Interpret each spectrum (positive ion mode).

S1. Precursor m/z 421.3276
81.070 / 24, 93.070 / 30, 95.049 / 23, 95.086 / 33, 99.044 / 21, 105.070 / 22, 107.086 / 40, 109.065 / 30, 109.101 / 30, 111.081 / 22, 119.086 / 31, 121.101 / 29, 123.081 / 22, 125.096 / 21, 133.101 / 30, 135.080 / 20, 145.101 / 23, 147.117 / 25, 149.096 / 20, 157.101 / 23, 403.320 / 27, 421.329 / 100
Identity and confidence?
Ion formula probably C21H45N2O6+. A better scan would help confirm this. Confidence 0.73. Eluted at 513 s.
Annotated peaks: 421.329 = precursor; 157.101 = C12H13+; 149.096 = C10H13O+; 147.117 = C11H15+; 145.101 = C11H13+; 135.080 = C9H11O+; 125.096 = C8H13O+; 123.081 = C8H11O+; 119.086 = C9H11+; 111.081 = C7H11O+; 109.101 = C8H13+; 109.065 = C7H9O+; 107.086 = C8H11+; 105.070 = C8H9+; 99.044 = C5H7O2+; 95.086 = C7H11+; 95.049 = C6H7O+; 93.070 = C7H9+; 81.070 = C6H9+

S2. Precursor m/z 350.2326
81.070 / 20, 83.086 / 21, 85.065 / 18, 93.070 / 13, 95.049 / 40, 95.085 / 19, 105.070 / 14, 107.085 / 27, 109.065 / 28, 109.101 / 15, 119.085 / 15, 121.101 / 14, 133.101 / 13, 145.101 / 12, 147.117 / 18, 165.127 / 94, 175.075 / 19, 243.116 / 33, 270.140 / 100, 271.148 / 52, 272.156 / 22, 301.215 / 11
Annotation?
Likely formula C20H28O4 ([M+NH4]+, ion C20H32NO4+). Confidence 0.80. Eluted at 634 s.
Annotated peaks: 175.075 = C11H11O2+; 165.127 = C11H17O+; 147.117 = C11H15+; 145.101 = C11H13+; 119.085 = C9H11+; 109.101 = C8H13+; 109.065 = C7H9O+; 107.085 = C8H11+; 105.070 = C8H9+; 95.085 = C7H11+; 95.049 = C6H7O+; 93.070 = C7H9+; 85.065 = C5H9O+; 83.086 = C6H11+; 81.070 = C6H9+

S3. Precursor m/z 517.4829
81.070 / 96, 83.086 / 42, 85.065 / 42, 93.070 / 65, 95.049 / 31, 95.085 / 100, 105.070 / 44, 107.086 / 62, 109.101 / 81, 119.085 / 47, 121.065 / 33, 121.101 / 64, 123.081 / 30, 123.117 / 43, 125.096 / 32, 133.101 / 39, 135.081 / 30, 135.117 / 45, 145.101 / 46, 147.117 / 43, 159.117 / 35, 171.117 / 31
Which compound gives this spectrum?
The ion is C31H65O5+. A better scan would help confirm this. Confidence 0.96. Eluted at 651 s.
Annotated peaks: 159.117 = C12H15+; 147.117 = C11H15+; 145.101 = C11H13+; 135.117 = C10H15+; 135.081 = C9H11O+; 125.096 = C8H13O+; 123.117 = C9H15+; 123.081 = C8H11O+; 121.065 = C8H9O+; 119.085 = C9H11+; 109.101 = C8H13+; 107.086 = C8H11+; 105.070 = C8H9+; 95.085 = C7H11+; 95.049 = C6H7O+; 93.070 = C7H9+; 85.065 = C5H9O+; 83.086 = C6H11+; 81.070 = C6H9+

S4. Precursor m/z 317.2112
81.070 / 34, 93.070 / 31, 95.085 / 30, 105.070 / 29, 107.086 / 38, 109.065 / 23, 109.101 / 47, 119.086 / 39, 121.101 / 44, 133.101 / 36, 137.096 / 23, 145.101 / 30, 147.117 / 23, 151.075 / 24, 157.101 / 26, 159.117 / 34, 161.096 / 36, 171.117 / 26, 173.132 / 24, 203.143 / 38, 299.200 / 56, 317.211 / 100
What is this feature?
Tentatively hydroxyretinoate, CC(C=CC1=C(C)C(O)CCC1(C)C)=CC=CC(C)=CC(=O)O (C20H28O3, [M+H]+). Confidence 0.65. Eluted at 553 s.
Annotated peaks: 317.211 = precursor; 299.200 = C20H27O2+ (loss of H2O); 203.143 = C14H19O+; 173.132 = C13H17+; 171.117 = C13H15+; 161.096 = C11H13O+; 159.117 = C12H15+; 157.101 = C12H13+; 151.075 = C9H11O2+; 147.117 = C11H15+; 145.101 = C11H13+; 137.096 = C9H13O+; 119.086 = C9H11+; 109.101 = C8H13+; 109.065 = C7H9O+; 107.086 = C8H11+; 105.070 = C8H9+; 95.085 = C7H11+; 93.070 = C7H9+; 81.070 = C6H9+
Ranked candidates for C20H28O3 [M+H]+: 65% hydroxyretinoate, CC(C=CC1=C(C)C(O)CCC1(C)C)=CC=CC(C)=CC(=O)O; 7% CC(C=C=C1C(C)(C)CC(O)CC1(C)O)=CC=CC(C)=CC=O; 5% CC(C=CC1=C(C)CC(O)CC1(C)C)=CC=CC(C)=CC(=O)O; 23% something else

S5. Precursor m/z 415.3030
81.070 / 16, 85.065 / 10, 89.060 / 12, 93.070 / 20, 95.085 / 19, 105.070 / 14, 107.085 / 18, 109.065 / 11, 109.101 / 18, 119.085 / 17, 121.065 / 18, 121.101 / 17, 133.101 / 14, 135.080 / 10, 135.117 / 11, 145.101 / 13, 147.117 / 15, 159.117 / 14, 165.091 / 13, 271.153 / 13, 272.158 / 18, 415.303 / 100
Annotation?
Likely formula C21H44O6 ([M+Na]+, ion C21H44NaO6+). Class: Organooxygen compounds. This ion alone may not settle the call. Confidence 0.85. Eluted at 641 s.
Annotated peaks: 415.303 = precursor; 165.091 = C10H13O2+; 159.117 = C12H15+; 147.117 = C11H15+; 145.101 = C11H13+; 135.117 = C10H15+; 135.080 = C9H11O+; 121.065 = C8H9O+; 119.085 = C9H11+; 109.101 = C8H13+; 109.065 = C7H9O+; 107.085 = C8H11+; 105.070 = C8H9+; 95.085 = C7H11+; 93.070 = C7H9+; 85.065 = C5H9O+; 81.070 = C6H9+

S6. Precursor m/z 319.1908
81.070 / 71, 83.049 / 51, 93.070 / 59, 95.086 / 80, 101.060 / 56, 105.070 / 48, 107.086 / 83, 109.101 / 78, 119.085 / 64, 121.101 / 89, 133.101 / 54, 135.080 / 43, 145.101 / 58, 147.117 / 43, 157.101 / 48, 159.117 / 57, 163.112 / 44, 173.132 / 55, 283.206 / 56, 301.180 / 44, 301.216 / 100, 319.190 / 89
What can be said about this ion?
Ion formula probably C19H27O4+. Confidence 0.85. Eluted at 533 s.
Annotated peaks: 319.190 = precursor; 301.180 = C19H25O3+ (loss of H2O); 173.132 = C13H17+; 163.112 = C11H15O+; 159.117 = C12H15+; 157.101 = C12H13+; 147.117 = C11H15+; 145.101 = C11H13+; 135.080 = C9H11O+; 119.085 = C9H11+; 109.101 = C8H13+; 107.086 = C8H11+; 105.070 = C8H9+; 101.060 = C5H9O2+; 95.086 = C7H11+; 93.070 = C7H9+; 83.049 = C5H7O+; 81.070 = C6H9+

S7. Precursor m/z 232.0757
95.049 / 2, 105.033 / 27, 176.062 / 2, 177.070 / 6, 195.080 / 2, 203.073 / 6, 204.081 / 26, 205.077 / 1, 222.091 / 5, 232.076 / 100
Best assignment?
Likely 2-Cyano-3,3-diphenylacrylic acid, N#CC(C(=O)O)=C(c1ccccc1)c1ccccc1 (C16H11NO2, [M+H-H2O]+). Class: Benzene and substituted derivatives. Confidence 0.80. Eluted at 588 s.
Annotated peaks: 232.076 = precursor; 204.081 = C15H10N+ (loss of CO); 203.073 = C15H9N+•; 177.070 = C14H9+ (loss of C2HNO); 105.033 = C7H5O+
Ranked candidates for C16H11NO2 [M+H-H2O]+: 80% 2-Cyano-3,3-diphenylacrylic acid, N#CC(C(=O)O)=C(c1ccccc1)c1ccccc1; 20% something else

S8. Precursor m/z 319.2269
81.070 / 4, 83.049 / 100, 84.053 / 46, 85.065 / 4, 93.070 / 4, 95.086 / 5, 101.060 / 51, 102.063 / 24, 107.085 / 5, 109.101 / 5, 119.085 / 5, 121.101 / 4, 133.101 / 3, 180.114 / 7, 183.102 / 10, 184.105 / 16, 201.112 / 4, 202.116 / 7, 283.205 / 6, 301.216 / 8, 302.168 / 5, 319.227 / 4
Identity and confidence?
Likely formula C20H30O3 ([M+H]+, ion C20H31O3+). Confidence 0.83. Eluted at 580 s.
Annotated peaks: 319.227 = precursor; 301.216 = C20H29O2+ (loss of H2O); 283.205 = C20H27O+ (loss of 2 H2O); 183.102 = C10H15O3+; 119.085 = C9H11+; 109.101 = C8H13+; 107.085 = C8H11+; 101.060 = C5H9O2+; 95.086 = C7H11+; 83.049 = C5H7O+; 81.070 = C6H9+

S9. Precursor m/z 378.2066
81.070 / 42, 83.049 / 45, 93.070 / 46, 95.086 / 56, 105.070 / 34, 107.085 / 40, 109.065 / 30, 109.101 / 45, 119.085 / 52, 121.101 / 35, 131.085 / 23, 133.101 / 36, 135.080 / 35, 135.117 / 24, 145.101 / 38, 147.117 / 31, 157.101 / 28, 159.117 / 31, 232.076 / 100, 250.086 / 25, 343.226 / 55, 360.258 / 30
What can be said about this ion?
[M+H]+ of C24H27NO3; a weak lead is 5-Hydroxy-Octocrylen, CCC(CCC(C)O)COC(=O)C(C#N)=C(c1ccccc1)c1ccccc1 or something close to it. Confidence 0.57. Eluted at 614 s.
Annotated peaks: 250.086 = C16H12NO2+; 232.076 = C16H10NO+; 159.117 = C12H15+; 157.101 = C12H13+; 147.117 = C11H15+; 145.101 = C11H13+; 135.117 = C10H15+; 135.080 = C9H11O+; 131.085 = C10H11+; 119.085 = C9H11+; 109.101 = C8H13+; 109.065 = C7H9O+; 107.085 = C8H11+; 105.070 = C8H9+; 95.086 = C7H11+; 93.070 = C7H9+; 83.049 = C5H7O+; 81.070 = C6H9+

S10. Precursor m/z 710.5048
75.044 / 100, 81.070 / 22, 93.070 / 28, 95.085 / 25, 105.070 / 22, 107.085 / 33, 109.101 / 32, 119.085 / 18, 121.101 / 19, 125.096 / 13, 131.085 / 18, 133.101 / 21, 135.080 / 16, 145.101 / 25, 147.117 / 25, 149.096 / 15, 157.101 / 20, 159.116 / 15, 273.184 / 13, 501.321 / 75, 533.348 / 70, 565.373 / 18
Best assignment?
Fragments with one fitting formula: 159.116 C12H15+, 157.101 C12H13+, 149.096 C10H13O+, 147.117 C11H15+, 145.101 C11H13+, 135.080 C9H11O+, 131.085 C10H11+, 125.096 C8H13O+, 119.085 C9H11+, 109.101 C8H13+, 107.085 C8H11+, 105.070 C8H9+, 95.085 C7H11+, 93.070 C7H9+, 81.070 C6H9+, 75.044 C3H7O2+. Eluted at 677 s.

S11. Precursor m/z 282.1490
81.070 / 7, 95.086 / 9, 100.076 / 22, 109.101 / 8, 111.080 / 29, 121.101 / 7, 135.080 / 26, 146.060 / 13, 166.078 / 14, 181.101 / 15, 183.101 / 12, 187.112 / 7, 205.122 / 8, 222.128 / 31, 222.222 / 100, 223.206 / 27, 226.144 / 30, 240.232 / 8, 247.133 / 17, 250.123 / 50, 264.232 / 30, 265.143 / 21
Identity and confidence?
The ion is C18H20NO2+. A better scan would help confirm this. Much of the strong signal is not assigned to this ion. Eluted at 549 s.

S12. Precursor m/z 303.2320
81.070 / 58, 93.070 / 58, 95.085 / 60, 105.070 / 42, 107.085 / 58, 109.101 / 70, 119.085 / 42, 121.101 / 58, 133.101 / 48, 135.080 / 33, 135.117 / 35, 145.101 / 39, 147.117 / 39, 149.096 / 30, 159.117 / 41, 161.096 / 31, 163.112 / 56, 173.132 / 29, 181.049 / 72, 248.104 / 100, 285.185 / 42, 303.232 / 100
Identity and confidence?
The ion is C20H31O2+. Confidence 1.00. Eluted at 573 s.
Annotated peaks: 303.232 = precursor; 173.132 = C13H17+; 163.112 = C11H15O+; 161.096 = C11H13O+; 159.117 = C12H15+; 149.096 = C10H13O+; 147.117 = C11H15+; 145.101 = C11H13+; 135.117 = C10H15+; 135.080 = C9H11O+; 119.085 = C9H11+; 109.101 = C8H13+; 107.085 = C8H11+; 105.070 = C8H9+; 95.085 = C7H11+; 93.070 = C7H9+; 81.070 = C6H9+

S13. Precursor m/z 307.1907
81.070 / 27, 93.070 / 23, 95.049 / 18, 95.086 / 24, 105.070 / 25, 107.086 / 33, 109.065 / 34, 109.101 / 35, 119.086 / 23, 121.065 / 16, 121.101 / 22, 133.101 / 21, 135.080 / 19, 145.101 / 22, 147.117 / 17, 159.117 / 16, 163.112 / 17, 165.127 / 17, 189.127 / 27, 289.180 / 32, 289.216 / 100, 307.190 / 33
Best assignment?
The ion is C18H27O4+. Confidence 0.99. Eluted at 534 s.
Annotated peaks: 307.190 = precursor; 289.180 = C18H25O3+ (loss of H2O); 189.127 = C13H17O+; 165.127 = C11H17O+; 163.112 = C11H15O+; 159.117 = C12H15+; 147.117 = C11H15+; 145.101 = C11H13+; 135.080 = C9H11O+; 121.065 = C8H9O+; 119.086 = C9H11+; 109.101 = C8H13+; 109.065 = C7H9O+; 107.086 = C8H11+; 105.070 = C8H9+; 95.086 = C7H11+; 95.049 = C6H7O+; 93.070 = C7H9+; 81.070 = C6H9+

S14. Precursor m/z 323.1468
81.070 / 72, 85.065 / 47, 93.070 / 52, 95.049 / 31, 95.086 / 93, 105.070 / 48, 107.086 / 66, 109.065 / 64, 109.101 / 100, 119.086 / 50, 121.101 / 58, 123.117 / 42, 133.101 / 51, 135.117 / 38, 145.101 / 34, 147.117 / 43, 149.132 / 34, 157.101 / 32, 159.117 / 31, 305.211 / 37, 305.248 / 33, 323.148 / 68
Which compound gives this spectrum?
Likely formula C15H24O6 ([M+Na]+, ion C15H24NaO6+). Confidence 0.82. Eluted at 582 s.
Annotated peaks: 323.148 = precursor; 159.117 = C12H15+; 157.101 = C12H13+; 149.132 = C11H17+; 147.117 = C11H15+; 145.101 = C11H13+; 135.117 = C10H15+; 123.117 = C9H15+; 119.086 = C9H11+; 109.101 = C8H13+; 109.065 = C7H9O+; 107.086 = C8H11+; 105.070 = C8H9+; 95.086 = C7H11+; 95.049 = C6H7O+; 93.070 = C7H9+; 85.065 = C5H9O+; 81.070 = C6H9+

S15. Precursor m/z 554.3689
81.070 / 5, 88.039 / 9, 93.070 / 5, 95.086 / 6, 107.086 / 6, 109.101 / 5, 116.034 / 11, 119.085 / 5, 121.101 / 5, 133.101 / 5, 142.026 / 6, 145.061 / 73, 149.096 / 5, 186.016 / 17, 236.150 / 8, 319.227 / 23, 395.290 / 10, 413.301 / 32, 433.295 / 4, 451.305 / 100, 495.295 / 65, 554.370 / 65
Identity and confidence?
Neutral losses: C3H9N to 495.295. Fragments with one fitting formula: 145.061 C5H9N2O3+, 116.034 C4H6NO3+, 107.086 C8H11+, 95.086 C7H11+, 93.070 C7H9+, 88.039 C3H6NO2+. Eluted at 577 s.

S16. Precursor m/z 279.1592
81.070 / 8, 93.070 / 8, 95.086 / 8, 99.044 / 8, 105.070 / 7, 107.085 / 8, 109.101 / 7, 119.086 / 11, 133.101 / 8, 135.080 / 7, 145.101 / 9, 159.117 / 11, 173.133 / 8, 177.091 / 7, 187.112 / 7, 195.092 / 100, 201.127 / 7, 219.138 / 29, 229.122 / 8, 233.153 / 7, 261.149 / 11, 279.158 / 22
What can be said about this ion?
Likely formula C16H22O4 ([M+H]+, ion C16H23O4+). Eluted at 459 s.

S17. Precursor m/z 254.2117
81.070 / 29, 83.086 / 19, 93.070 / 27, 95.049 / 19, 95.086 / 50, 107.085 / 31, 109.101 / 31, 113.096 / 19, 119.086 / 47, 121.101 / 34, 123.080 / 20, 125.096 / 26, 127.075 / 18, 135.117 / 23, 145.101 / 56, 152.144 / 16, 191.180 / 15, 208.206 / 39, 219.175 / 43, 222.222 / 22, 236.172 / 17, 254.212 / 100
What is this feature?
The ion is C15H28NO2+. Confidence 0.98. Eluted at 532 s.
Annotated peaks: 254.212 = precursor; 219.175 = C15H23O+ (loss of H2O + NH3); 208.206 = C14H26N+ (loss of CH2O2); 191.180 = C14H23+ (loss of CH5NO2); 152.144 = C10H18N+; 135.117 = C10H15+; 127.075 = C7H11O2+; 125.096 = C8H13O+; 123.080 = C8H11O+; 119.086 = C9H11+; 113.096 = C7H13O+; 109.101 = C8H13+; 107.085 = C8H11+; 95.086 = C7H11+; 95.049 = C6H7O+; 93.070 = C7H9+; 83.086 = C6H11+; 81.070 = C6H9+

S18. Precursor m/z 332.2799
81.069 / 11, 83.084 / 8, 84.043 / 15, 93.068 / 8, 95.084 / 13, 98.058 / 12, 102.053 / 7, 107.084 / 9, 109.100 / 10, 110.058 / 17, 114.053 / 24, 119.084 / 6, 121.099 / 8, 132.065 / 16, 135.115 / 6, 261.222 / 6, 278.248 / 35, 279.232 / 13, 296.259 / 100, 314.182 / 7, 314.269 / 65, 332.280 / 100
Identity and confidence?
Likely formula C18H37NO4 ([M+H]+, ion C18H38NO4+). A better scan would help confirm this. Confidence 0.86. Eluted at 521 s.
Annotated peaks: 332.280 = precursor; 314.269 = C18H36NO3+ (loss of H2O); 296.259 = C18H34NO2+ (loss of 2 H2O); 279.232 = C18H31O2+ (loss of 2 H2O + NH3); 278.248 = C18H32NO+ (loss of 3 H2O); 261.222 = C18H29O+ (loss of H9NO3); 132.065 = C5H10NO3+

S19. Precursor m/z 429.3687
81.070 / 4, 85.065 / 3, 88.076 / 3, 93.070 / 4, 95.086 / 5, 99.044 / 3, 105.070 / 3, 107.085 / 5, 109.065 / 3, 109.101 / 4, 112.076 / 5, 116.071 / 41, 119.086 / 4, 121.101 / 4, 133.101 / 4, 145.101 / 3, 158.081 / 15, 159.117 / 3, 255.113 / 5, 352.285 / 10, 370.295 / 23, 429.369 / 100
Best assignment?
The ion is C24H49N2O4+. A better scan would help confirm this. Confidence 0.92. Eluted at 577 s.
Annotated peaks: 429.369 = precursor; 370.295 = C21H40NO4+ (loss of C3H9N); 352.285 = C21H38NO3+ (loss of C3H11NO); 159.117 = C12H15+; 158.081 = C7H12NO3+; 145.101 = C11H13+; 119.086 = C9H11+; 116.071 = C5H10NO2+; 112.076 = C6H10NO+; 109.101 = C8H13+; 109.065 = C7H9O+; 107.085 = C8H11+; 105.070 = C8H9+; 99.044 = C5H7O2+; 95.086 = C7H11+; 93.070 = C7H9+; 88.076 = C4H10NO+; 85.065 = C5H9O+; 81.070 = C6H9+

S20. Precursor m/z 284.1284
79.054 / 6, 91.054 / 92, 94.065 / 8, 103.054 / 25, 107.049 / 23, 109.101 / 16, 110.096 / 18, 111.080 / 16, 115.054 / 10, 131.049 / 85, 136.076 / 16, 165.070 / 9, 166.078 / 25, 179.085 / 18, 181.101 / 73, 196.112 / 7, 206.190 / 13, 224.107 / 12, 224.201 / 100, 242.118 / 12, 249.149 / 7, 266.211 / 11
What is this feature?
Likely formula C17H17NO3 ([M+H]+, ion C17H18NO3+). Confidence 0.91. Eluted at 464 s.
Annotated peaks: 242.118 = C15H16NO2+ (loss of C2H2O); 224.107 = C15H14NO+ (loss of C2H4O2); 196.112 = C14H14N+ (loss of C3H4O3); 181.101 = C14H13+; 179.085 = C14H11+; 166.078 = C13H10+•; 165.070 = C13H9+; 136.076 = C8H10NO+; 131.049 = C9H7O+; 115.054 = C9H7+; 111.080 = C7H11O+; 110.096 = C7H12N+; 109.101 = C8H13+; 107.049 = C7H7O+; 103.054 = C8H7+; 94.065 = C6H8N+; 91.054 = C7H7+; 79.054 = C6H7+

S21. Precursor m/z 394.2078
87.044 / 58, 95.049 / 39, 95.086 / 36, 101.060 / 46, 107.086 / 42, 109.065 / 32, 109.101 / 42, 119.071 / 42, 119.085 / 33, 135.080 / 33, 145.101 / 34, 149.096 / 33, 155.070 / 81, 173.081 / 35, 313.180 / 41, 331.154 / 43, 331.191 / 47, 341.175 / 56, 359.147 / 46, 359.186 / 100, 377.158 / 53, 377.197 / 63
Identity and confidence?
Likely formula C17H28O9 ([M+NH4]+, ion C17H32NO9+). Class: Carboxylic acids and derivatives. A better scan would help confirm this. Confidence 0.87. Eluted at 453 s.
Annotated peaks: 173.081 = C8H13O4+; 155.070 = C8H11O3+; 149.096 = C10H13O+; 145.101 = C11H13+; 135.080 = C9H11O+; 119.085 = C9H11+; 119.071 = C5H11O3+; 109.101 = C8H13+; 109.065 = C7H9O+; 107.086 = C8H11+; 101.060 = C5H9O2+; 95.086 = C7H11+; 95.049 = C6H7O+; 87.044 = C4H7O2+

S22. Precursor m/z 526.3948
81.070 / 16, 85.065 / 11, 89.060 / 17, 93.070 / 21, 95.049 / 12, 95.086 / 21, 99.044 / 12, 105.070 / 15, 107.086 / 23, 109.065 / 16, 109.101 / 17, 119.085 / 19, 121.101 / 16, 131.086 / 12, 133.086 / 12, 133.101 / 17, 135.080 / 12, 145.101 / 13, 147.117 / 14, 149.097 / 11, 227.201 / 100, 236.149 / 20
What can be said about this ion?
The ion is C26H56NO9+. A better scan would help confirm this. Confidence 0.93. Eluted at 639 s.
Annotated peaks: 236.149 = C10H22NO5+; 227.201 = C14H27O2+; 149.097 = C10H13O+; 147.117 = C11H15+; 145.101 = C11H13+; 135.080 = C9H11O+; 131.086 = C10H11+; 119.085 = C9H11+; 109.101 = C8H13+; 109.065 = C7H9O+; 107.086 = C8H11+; 105.070 = C8H9+; 99.044 = C5H7O2+; 95.086 = C7H11+; 95.049 = C6H7O+; 93.070 = C7H9+; 89.060 = C4H9O2+; 85.065 = C5H9O+; 81.070 = C6H9+

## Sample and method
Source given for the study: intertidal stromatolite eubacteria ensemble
Instrument: Q Exactive
Preparation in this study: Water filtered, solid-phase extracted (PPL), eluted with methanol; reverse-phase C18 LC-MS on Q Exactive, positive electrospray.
Extract: methanol (100%)
Material: pool water (dissolved organic matter)
Setting: stromatolite barrage pool
Site: S10
Method: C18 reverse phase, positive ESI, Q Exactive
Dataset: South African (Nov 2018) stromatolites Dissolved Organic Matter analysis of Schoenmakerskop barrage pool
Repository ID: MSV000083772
